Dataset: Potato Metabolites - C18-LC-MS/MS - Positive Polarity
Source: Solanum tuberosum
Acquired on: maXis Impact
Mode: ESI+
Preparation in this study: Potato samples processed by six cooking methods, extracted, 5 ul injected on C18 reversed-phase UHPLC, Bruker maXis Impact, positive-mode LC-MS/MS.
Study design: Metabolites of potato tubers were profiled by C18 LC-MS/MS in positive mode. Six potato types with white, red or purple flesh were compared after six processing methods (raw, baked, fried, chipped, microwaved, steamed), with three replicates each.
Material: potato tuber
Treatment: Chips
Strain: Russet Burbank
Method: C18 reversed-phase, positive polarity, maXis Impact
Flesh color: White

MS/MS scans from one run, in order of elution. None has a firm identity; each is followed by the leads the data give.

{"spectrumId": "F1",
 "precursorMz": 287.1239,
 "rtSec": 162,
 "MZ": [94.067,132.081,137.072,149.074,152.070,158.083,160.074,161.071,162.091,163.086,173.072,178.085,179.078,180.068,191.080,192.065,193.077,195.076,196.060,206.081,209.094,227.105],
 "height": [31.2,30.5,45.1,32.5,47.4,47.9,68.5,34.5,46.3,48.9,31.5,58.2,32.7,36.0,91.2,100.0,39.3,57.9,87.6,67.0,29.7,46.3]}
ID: Mass differences fit C3H9NO2 to 196.060. Fragments with one fitting formula: 132.081 C9H10N+. Ranked ion formulas (unconfirmed): C12H19N2O6+ (score 0.21, explains 73%). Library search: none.

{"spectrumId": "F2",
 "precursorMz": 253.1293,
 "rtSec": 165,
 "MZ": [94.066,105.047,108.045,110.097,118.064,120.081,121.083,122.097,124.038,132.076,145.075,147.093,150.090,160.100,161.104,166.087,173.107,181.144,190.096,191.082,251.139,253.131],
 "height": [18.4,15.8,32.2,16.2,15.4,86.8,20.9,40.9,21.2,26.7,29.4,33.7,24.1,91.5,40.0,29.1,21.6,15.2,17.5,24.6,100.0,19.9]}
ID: Best ion formula, uncertain: C11H17N4O3+. Confidence 0.56.
Assigned peaks: 94.066 C6H8N+ | 108.045 C6H6NO+ | 110.097 C7H12N+ | 118.064 C8H8N+ | 120.081 C8H10N+ | 122.097 C8H12N+ | 124.038 C6H6NO2+ | 132.076 C4H10N3O2+ | 145.075 C9H9N2+ | 160.100 C10H12N2+• | 166.087 C9H12NO2+ (C2H5N3O lost) | 181.144 C9H17N4+ (C2O3 lost) | 190.096 C10H12N3O+ (CH5NO2 lost) | 191.082 C10H11N2O2+ (CH6N2O lost) | 253.131 precursor

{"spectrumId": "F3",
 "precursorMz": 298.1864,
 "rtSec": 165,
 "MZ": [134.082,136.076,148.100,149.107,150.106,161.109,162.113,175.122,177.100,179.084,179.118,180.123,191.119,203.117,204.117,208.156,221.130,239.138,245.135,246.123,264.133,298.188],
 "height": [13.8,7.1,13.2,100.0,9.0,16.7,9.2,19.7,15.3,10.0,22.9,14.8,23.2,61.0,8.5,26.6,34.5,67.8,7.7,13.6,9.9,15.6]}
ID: Best ion formula, uncertain: C13H24N5O3+. Confidence 0.51.
Assigned peaks: 134.082 C5H12NO3+ | 136.076 C8H10NO+ | 148.100 C9H12N2+• | 149.107 C9H13N2+ | 162.113 C7H16NO3+ | 175.122 C11H15N2+ | 177.100 C8H11N5+• | 179.118 C10H15N2O+ | 180.123 C8H14N5+ | 191.119 C11H15N2O+ | 203.117 C12H15N2O+ (CH9N3O2 lost) | 208.156 C10H18N5+ (C3H6O3 lost) | 221.130 C12H17N2O2+ (CH7N3O lost) | 239.138 C12H19N2O3+ (CH5N3 lost) | 298.188 precursor

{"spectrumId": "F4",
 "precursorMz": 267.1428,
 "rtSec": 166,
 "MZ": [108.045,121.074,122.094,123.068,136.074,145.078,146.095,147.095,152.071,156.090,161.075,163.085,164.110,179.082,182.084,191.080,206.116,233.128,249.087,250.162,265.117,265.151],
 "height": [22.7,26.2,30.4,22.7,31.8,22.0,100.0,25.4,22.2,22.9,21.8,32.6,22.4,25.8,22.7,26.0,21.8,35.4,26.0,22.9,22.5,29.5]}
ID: No formula scored well. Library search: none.

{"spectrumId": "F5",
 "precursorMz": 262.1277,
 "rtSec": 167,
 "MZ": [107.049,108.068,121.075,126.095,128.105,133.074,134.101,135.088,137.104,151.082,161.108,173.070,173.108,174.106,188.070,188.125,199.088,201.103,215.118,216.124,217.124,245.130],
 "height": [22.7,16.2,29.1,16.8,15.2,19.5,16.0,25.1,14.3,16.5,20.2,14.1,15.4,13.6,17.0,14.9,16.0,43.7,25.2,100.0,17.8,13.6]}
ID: Best ion formula, uncertain: C11H20NO6+. Much of the strong signal is not assigned to this ion.

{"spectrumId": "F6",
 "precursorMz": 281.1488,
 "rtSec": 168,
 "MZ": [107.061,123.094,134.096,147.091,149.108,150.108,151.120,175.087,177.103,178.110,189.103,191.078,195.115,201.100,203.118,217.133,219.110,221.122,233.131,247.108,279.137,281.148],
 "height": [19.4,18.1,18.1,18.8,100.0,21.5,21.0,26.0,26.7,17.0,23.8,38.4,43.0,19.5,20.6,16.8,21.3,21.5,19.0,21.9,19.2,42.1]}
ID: Mass differences fit CH2O2 + H2O to 217.133, C5H8O4 to 149.108. Fragments with one fitting formula: 134.096 C9H12N+. No formula scored well. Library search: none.

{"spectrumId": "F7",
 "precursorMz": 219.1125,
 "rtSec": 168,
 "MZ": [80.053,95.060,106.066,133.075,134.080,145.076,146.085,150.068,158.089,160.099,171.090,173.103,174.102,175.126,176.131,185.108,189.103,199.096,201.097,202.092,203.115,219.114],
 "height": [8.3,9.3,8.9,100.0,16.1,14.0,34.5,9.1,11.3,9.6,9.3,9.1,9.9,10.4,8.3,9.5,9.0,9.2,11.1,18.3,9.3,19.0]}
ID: Likely formula C12H14N2O2 ([M+H]+, ion C12H15N2O2+). Confidence 0.82.
Assigned peaks: 95.060 C5H7N2+ | 106.066 C7H8N+ | 133.075 C8H9N2+ (C4H6O2 lost) | 145.076 C9H9N2+ (C3H6O2 lost) | 146.085 C9H10N2+• | 171.090 C11H11N2+ (CH4O2 lost) | 189.103 C11H13N2O+ (CH2O lost) | 219.114 precursor
Structure candidates for C12H14N2O2 [M+H]+, most likely first: 7-methyl-2-propyl-3H-benzimidazole-5-carboxylic acid, CCCc1nc2c(C)cc(C(=O)O)cc2[nH]1, p=10% | 8-acetyl-4-methyl-2,3-dihydro-1H-quinoxaline-6-carbaldehyde, CC(=O)c1cc(C=O)cc2c1NCCN2C, p=3% | something else, p=87%

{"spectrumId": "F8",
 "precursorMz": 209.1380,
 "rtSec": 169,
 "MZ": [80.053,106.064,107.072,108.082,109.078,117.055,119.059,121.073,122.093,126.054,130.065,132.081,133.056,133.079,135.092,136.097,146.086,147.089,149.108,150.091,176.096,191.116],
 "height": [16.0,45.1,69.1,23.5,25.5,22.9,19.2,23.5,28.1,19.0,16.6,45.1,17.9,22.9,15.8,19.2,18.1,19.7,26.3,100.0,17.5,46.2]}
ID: Fragments with one fitting formula: 136.097 C5H14NO3+. No formula scored well. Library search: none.

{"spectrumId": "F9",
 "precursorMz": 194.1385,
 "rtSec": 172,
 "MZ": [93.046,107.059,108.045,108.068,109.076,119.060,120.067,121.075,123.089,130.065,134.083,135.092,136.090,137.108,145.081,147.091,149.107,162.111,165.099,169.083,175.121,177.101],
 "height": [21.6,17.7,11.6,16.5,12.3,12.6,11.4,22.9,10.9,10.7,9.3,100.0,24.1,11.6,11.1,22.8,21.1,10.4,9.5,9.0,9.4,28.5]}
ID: [M+H]+ of C9H15N5; best candidate, uncertain: Alvameline, CCn1nnc(C2=CCCN(C)C2)n1. This scan alone may not settle the call. Confidence 0.58.
Assigned peaks: 107.059 C6H7N2+ (C3H9N3 lost) | 108.068 C6H8N2+• | 109.076 C6H9N2+ (C3H7N3 lost) | 119.060 C7H7N2+ (C2H9N3 lost) | 121.075 C7H9N2+ (C2H7N3 lost) | 137.108 C8H13N2+ (CH3N3 lost)
Structure candidates for C9H15N5 [M+H]+, most likely first: Alvameline, CCn1nnc(C2=CCCN(C)C2)n1, p=58% | 4-ethyl-5-pyrimidin-2-ylpyrazolidin-3-amine, CCC1C(N)NNC1c1ncccn1, p=5% | 4-ethyl-5-pyrimidin-5-ylpyrazolidin-3-amine, CCC1C(N)NNC1c1cncnc1, p=3% | something else, p=34%

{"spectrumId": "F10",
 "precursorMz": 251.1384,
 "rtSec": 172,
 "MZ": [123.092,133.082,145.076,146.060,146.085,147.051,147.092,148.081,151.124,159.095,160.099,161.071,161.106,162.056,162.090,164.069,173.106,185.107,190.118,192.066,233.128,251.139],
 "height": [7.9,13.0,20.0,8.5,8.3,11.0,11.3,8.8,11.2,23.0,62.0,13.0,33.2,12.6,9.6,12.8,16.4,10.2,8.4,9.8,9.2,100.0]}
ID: Likely formula C13H18N2O3 ([M+H]+, ion C13H19N2O3+). Confidence 0.75.
Assigned peaks: 123.092 C7H11N2+ | 145.076 C9H9N2+ | 146.060 C9H8NO+ | 146.085 C9H10N2+• | 151.124 C9H15N2+ | 160.099 C10H12N2+• | 161.071 C9H9N2O+ (C4H10O2 lost) | 162.056 C9H8NO2+ (C4H11NO lost) | 162.090 C10H12NO+ (C3H7NO2 lost) | 185.107 C12H13N2+ (CH6O3 lost) | 192.066 C10H10NO3+ (C3H9N lost) | 233.128 C13H17N2O2+ (H2O lost) | 251.139 precursor

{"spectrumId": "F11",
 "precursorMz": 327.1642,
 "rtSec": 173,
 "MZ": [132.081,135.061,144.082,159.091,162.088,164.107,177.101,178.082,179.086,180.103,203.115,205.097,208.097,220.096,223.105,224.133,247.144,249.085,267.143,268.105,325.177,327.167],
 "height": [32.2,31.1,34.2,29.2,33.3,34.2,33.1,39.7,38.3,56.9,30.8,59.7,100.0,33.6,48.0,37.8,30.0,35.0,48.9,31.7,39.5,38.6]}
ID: Mass differences fit C2H4O2 to 267.143. Fragments with one fitting formula: 144.082 C10H10N+, 132.081 C9H10N+. No formula scored well. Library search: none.

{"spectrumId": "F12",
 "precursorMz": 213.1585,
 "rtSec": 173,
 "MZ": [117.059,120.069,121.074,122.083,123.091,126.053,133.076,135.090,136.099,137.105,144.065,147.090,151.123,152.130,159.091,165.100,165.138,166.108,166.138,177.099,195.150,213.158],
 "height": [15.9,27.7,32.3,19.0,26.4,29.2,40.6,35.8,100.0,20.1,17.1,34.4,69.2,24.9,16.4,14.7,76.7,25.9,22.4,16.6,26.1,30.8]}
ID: Likely formula C11H20N2O2 ([M+H]+, ion C11H21N2O2+).

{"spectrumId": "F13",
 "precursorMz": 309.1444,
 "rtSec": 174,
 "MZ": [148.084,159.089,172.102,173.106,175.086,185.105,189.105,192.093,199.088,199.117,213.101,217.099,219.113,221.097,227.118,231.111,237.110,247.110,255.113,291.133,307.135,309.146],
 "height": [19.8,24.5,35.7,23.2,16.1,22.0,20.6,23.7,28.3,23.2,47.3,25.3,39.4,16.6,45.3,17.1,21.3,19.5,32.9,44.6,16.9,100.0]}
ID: Likely formula C15H20N2O5 ([M+H]+, ion C15H21N2O5+). Confidence 0.82.
Assigned peaks: 173.106 C11H13N2+ | 175.086 C10H11N2O+ | 199.088 C12H11N2O+ | 213.101 C13H13N2O+ (C2H8O4 lost) | 219.113 C12H15N2O2+ (C3H6O3 lost) | 227.118 C14H15N2O+ (CH6O4 lost) | 237.110 C13H17O4+ (C2H4N2O lost) | 255.113 C15H15N2O2+ (3 H2O lost) | 291.133 C15H19N2O4+ (H2O lost) | 309.146 precursor

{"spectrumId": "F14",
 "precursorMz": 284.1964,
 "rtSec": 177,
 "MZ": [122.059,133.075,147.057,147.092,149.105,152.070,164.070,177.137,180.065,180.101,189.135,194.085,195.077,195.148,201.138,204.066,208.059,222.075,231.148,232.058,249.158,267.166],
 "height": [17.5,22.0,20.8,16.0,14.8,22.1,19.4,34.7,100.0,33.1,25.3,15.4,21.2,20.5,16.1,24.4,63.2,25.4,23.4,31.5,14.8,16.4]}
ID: Mass differences fit H2O + NH3 to 249.158. No formula scored well. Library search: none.

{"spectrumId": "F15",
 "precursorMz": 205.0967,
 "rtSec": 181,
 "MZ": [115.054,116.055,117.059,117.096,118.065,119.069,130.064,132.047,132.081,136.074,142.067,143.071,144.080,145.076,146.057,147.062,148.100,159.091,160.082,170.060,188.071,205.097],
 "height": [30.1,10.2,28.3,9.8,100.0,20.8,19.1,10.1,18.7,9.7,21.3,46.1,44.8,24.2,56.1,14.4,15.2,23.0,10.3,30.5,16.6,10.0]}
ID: [M+H]+ of C11H12N2O2; best candidate, uncertain: Tryptophan, NC(Cc1c[nH]c2ccccc12)C(=O)O. Confidence 0.68.
Assigned peaks: 115.054 C9H7+ (C2H6N2O2 lost) | 118.065 C8H8N+ (C3H5NO2 lost) | 130.064 C9H8N+ (C2H5NO2 lost) | 132.081 C9H10N+ (C2H3NO2 lost) | 136.074 C8H10NO+ (C3H3NO lost) | 144.080 C10H10N+ (CH3NO2 lost) | 145.076 C9H9N2+ (C2H4O2 lost) | 148.100 C9H12N2+• | 159.091 C10H11N2+ (CH2O2 lost) | 170.060 C11H8NO+ (H2O + NH3 lost) | 188.071 C11H10NO2+ (NH3 lost) | 205.097 precursor
Structure candidates for C11H12N2O2 [M+H]+, most likely first: Tryptophan, NC(Cc1c[nH]c2ccccc12)C(=O)O, p=68% | something else, p=32%

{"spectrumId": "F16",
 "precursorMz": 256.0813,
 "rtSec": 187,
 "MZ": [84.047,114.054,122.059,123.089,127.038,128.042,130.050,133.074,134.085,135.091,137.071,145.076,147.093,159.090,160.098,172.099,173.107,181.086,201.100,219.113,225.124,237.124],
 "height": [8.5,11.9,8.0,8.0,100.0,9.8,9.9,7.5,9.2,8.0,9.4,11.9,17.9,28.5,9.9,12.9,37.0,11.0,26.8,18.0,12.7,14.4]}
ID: Likely formula C11H13NO6 ([M+H]+, ion C11H14NO6+).

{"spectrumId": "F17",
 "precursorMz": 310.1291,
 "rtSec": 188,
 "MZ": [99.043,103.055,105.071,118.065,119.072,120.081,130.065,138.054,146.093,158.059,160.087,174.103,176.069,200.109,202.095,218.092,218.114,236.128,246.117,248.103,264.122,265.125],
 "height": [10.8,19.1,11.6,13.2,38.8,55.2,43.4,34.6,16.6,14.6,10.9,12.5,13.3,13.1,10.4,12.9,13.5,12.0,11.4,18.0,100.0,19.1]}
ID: Best ion formula, uncertain: C15H20NO6+. This scan alone may not settle the call. Confidence 0.73.
Assigned peaks: 99.043 C5H7O2+ | 103.055 C8H7+ | 118.065 C8H8N+ | 119.072 C8H9N+• | 120.081 C8H10N+ | 130.065 C9H8N+ | 138.054 C7H8NO2+ | 158.059 C10H8NO+ | 160.087 C11H12O+• | 174.103 C12H14O+• | 176.069 C10H10NO2+ | 236.128 C13H18NO3+ (C2H2O3 lost) | 248.103 C14H16O4+• | 264.122 C14H18NO4+ (CH2O2 lost)

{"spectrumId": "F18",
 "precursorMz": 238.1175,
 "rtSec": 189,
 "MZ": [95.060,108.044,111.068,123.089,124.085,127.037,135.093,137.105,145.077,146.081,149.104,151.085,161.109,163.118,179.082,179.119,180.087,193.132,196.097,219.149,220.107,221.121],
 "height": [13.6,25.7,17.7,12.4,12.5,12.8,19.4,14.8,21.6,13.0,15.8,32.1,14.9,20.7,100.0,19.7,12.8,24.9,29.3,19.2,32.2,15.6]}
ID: Mass differences fit H2O to 220.107. Fragments with one fitting formula: 146.081 C6H12NO3+, 95.060 C5H7N2+. No formula scored well. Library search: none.

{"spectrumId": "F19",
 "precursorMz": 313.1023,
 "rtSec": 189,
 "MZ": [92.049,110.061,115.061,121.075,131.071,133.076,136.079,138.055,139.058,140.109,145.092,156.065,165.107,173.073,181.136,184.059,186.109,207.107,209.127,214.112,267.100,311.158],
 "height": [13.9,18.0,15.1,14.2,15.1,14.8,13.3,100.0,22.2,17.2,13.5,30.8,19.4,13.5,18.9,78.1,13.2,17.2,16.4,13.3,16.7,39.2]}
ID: Mass differences fit C5H7NO3 to 184.059. Fragments with one fitting formula: 133.076 C8H9N2+, 110.061 C6H8NO+. No formula scored well. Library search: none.

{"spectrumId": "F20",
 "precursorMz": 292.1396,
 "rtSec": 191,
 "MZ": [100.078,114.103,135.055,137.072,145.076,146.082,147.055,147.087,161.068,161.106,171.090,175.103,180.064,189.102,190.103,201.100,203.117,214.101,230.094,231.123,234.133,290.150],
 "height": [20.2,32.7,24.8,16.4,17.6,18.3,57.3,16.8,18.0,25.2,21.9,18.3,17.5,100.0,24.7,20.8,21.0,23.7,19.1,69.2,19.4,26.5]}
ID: Mass differences fit C6H10O4 to 146.082. No formula scored well. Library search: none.

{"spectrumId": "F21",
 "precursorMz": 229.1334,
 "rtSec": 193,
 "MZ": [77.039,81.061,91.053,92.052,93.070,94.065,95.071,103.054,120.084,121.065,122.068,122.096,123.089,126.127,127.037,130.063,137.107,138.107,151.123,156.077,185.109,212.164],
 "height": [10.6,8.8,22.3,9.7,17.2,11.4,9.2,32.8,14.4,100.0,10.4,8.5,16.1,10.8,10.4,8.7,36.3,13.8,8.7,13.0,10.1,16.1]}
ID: Likely formula C14H16N2O ([M+H]+, ion C14H17N2O+). Confidence 0.82.
Assigned peaks: 77.039 C6H5+ | 91.053 C7H7+ | 93.070 C7H9+ | 94.065 C6H8N+ | 103.054 C8H7+ | 121.065 C8H9O+ | 122.096 C8H12N+ | 137.107 C8H13N2+ (C6H4O lost) | 185.109 C12H13N2+ (C2H4O lost)
Structure candidates for C14H16N2O [M+H]+, most likely first: 4-[2-(pyridin-4-ylmethylamino)ethyl]phenol, Oc1ccc(CCNCc2ccncc2)cc1, p=6% | 4-[2-(pyridin-2-ylmethylamino)ethyl]phenol, Oc1ccc(CCNCc2ccccn2)cc1, p=4% | something else, p=90%

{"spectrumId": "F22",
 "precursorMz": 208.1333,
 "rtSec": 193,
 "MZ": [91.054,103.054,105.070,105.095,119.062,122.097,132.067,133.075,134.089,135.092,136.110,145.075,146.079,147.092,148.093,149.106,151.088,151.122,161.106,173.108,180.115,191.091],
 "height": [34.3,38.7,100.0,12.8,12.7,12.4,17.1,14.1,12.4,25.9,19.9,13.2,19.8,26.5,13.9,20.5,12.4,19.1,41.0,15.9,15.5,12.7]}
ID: Composition C12H18NO2+; not identified further. Much of the strong signal is not assigned to this ion.
